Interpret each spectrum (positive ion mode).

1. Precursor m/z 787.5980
ABUNDANT (> 20 %) at m/z 184.073.
LESS ABUNDANT (5–20 %) at m/z 504.243,783.703,787.596 [C43H84N2O8P+ (precursor)],123.084,216.914,186.077,785.597,146.983 [C4H4O4P+],115.918,350.982,185.081 [C9H13O4+],195.030,578.541,165.021,104.118,520.340 [C26H51NO7P+],603.515,209.080 [C11H13O4+],600.525,649.525,117.053.
Ion formula probably C43H84N2O8P+. Eluted at 729 s.

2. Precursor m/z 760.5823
ABUNDANT (> 20 %) at m/z 184.072.
LESS ABUNDANT (5–20 %) at m/z 101.071,292.963,86.094,291.210 [C22H27+],757.571,91.075 [C4H11O2+],117.084,146.985 [C4H4O4P+],496.113,616.514,87.094,402.041,167.979,479.256,185.072,341.024,658.493 [C40H69NO4P+ (loss of C2H14O4)],310.303,461.862,552.532 [C35H70NO3+],195.004 [C5H8O6P+].
Probably PC 34:1, C42H82NO8P, as [M+H]+. (p = 0.75). Eluted at 732 s.

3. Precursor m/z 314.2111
ABUNDANT (> 20 %) at m/z 175.062,314.208 [C20H28NO2+ (precursor)],188.071 [C11H10NO2+ (loss of C9H18)],146.059 [C9H8NO+ (loss of C11H20O)],189.073,176.068,186.056.
LESS ABUNDANT (5–20 %) at m/z 200.070 [C12H10NO2+ (loss of C8H18)],202.083,165.857,200.101,214.097,117.057,118.065 [C8H8N+ (loss of C12H20O2)],147.070,235.133,253.145,254.133,146.099,104.049 [C7H6N+],107.057,256.124.
Likely formula C20H27NO2 ([M+H]+, ion C20H28NO2+). (p = 0.80). Eluted at 738 s.
Ranked candidates for C20H27NO2 [M+H]+: 1-hydroxy-2-[(Z)-undec-4-enyl]quinolin-4-one, CCCCCCC=CCCCc1cc(=O)c2ccccc2n1O 15%; 1-methoxy-3-methyl-2-[(E)-non-2-enyl]quinolin-4-one, CCCCCCC=CCc1c(C)c(=O)c2ccccc2n1OC 4%; not listed 81%

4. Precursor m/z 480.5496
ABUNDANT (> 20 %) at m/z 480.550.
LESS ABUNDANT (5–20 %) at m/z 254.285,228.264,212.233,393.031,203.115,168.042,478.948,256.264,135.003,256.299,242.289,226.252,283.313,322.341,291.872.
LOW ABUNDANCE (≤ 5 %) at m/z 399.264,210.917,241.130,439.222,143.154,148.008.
Ion formula probably C33H70N+. Eluted at 752 s.

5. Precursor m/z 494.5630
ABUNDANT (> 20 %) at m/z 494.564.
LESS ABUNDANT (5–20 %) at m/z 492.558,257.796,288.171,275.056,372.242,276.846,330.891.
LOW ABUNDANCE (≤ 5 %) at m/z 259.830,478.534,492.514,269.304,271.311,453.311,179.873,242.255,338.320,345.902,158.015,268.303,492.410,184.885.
Ion formula probably C34H72N+. This scan alone may not settle the call. Eluted at 755 s.

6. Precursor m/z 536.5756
ABUNDANT (> 20 %) at m/z 264.267 [C18H34N+],536.575 [C36H74NO+ (precursor)],265.270,282.278 [C18H36NO+].
LESS ABUNDANT (5–20 %) at m/z 284.294 [C18H38NO+],252.268 [C17H34N+],534.561,282.317 [C19H40N+],256.261 [C16H34NO+],238.246,107.088,95.085 [C7H11+],158.959.
LOW ABUNDANCE (≤ 5 %) at m/z 163.158,266.285 [C18H36N+],254.275,82.063,97.100 [C7H13+],150.059,96.080 [C6H10N+],454.483,492.553 [C34H70N+ (loss of C2H4O)].
Ion formula probably C36H74NO+. (p = 0.65). Eluted at 769 s.

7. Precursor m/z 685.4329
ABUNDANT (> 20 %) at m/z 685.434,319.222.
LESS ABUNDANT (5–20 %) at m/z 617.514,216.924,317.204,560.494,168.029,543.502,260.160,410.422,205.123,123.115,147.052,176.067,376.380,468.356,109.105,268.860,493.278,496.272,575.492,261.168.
Ion formula probably C42H63NaO4P+. This ion alone may not settle the call. Eluted at 772 s.

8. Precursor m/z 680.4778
ABUNDANT (> 20 %) at m/z 551.324 [C34H48O4P+ (loss of C8H19N)],607.390 [C38H56O4P+ (loss of C4H11N)],495.264 [C30H40O4P+ (loss of C12H27N)],663.454 [C42H64O4P+ (loss of NH3)],608.393,552.329,496.268.
LESS ABUNDANT (5–20 %) at m/z 664.454,609.391,665.447,613.475 [C39H66O3P+ (loss of C3HNO)],553.347 [C34H50O4P+ (loss of C8H17N)],131.071,233.019,497.273,123.039,307.212,440.210,328.231,229.792,371.150,439.204 [C26H32O4P+].
Likely Tris(2,4-di-tert-butylphenyl)phosphate, CC(C)(C)c1ccc(OP(=O)(Oc2ccc(C(C)(C)C)cc2C(C)(C)C)Oc2ccc(C(C)(C)C)cc2C(C)(C)C)c(C(C)(C)C)c1 (C42H63O4P, [M+NH4]+). Likely class: Organic phosphoric acids and derivatives. (p = 0.72). Eluted at 774 s.
Ranked candidates for C42H63O4P [M+NH4]+: Tris(2,4-di-tert-butylphenyl)phosphate, CC(C)(C)c1ccc(OP(=O)(Oc2ccc(C(C)(C)C)cc2C(C)(C)C)Oc2ccc(C(C)(C)C)cc2C(C)(C)C)c(C(C)(C)C)c1 72%; not listed 28%

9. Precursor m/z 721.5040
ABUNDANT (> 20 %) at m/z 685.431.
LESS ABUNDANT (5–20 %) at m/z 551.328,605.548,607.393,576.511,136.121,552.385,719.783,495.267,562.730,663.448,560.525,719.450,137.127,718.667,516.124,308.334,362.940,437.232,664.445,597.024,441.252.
Ion formula probably C44H70N2O4P+. This ion alone may not settle the call. Much of the strong signal is not assigned to this ion. Eluted at 777 s.

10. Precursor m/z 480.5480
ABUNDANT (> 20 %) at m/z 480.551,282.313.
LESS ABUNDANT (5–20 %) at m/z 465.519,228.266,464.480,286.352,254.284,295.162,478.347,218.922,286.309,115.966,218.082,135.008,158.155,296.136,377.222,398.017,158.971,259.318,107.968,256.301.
Ion formula probably C33H70N+. This scan alone may not settle the call. Eluted at 783 s.

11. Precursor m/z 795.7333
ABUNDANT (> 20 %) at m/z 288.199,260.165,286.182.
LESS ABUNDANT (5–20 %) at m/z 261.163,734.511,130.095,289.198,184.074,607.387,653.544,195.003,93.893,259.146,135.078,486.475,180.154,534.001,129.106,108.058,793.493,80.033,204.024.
Formula: undetermined. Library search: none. Eluted at 786 s.

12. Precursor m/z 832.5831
ABUNDANT (> 20 %) at m/z 184.072,773.506 [C45H74O8P+ (loss of C3H9N)].
LESS ABUNDANT (5–20 %) at m/z 166.099,832.580 [C48H83NO8P+ (precursor)],747.489 [C43H72O8P+ (loss of C5H11N)],165.114,829.665,146.981,761.494,649.514,167.102,762.520 [C47H73NO5P+ (loss of CH10O3)],169.108,508.382,168.161,398.887,414.889,530.220,776.587 [C46H83NO6P+ (loss of C2O2)],124.934,167.823,170.089.
Ion formula probably C48H83NO8P+. (p = 0.75). Eluted at 788 s.

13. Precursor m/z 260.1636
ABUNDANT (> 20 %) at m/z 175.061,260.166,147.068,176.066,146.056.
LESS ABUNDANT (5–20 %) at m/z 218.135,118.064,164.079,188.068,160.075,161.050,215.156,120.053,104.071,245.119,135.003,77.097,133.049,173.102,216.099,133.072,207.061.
Likely formula C16H21NO2 ([M+H]+, ion C16H22NO2+). Eluted at 793 s.

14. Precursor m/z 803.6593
ABUNDANT (> 20 %) at m/z 184.072.
LESS ABUNDANT (5–20 %) at m/z 185.073,803.660 [C45H92N2O7P+ (precursor)],625.516,662.613,661.614,124.997 [C4HN2O3+],659.590.
LOW ABUNDANCE (≤ 5 %) at m/z 149.130,746.600 [C42H85NO7P+ (loss of C3H7N)],111.112,477.187,801.693,104.106,397.371,661.726,123.125,202.108,341.182,474.148,605.549,145.996.
Ion formula probably C45H92N2O7P+. This scan alone may not settle the call. (p = 0.81). Eluted at 797 s.

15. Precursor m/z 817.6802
ABUNDANT (> 20 %) at m/z 184.073.
LESS ABUNDANT (5–20 %) at m/z 185.075,633.574,137.128,299.254,66.882,308.894,504.433,632.501 [C35H71NO6P+ (loss of C11H23NO)],248.248,603.392,806.528,733.498,629.584,183.919,631.568,478.322,767.064,124.916,321.290,257.105,296.263.
Tentatively the lipid PC O-38:2 (C46H90NO7P, [M+NH4]+). (p = 0.68). Eluted at 803 s.

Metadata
Species named by the depositors: Homo sapiens
Instrument: maXis
Preparation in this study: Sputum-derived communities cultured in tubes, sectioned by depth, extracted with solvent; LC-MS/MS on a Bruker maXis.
Material: sputum culture section
Project: 3D WinCF Tubes
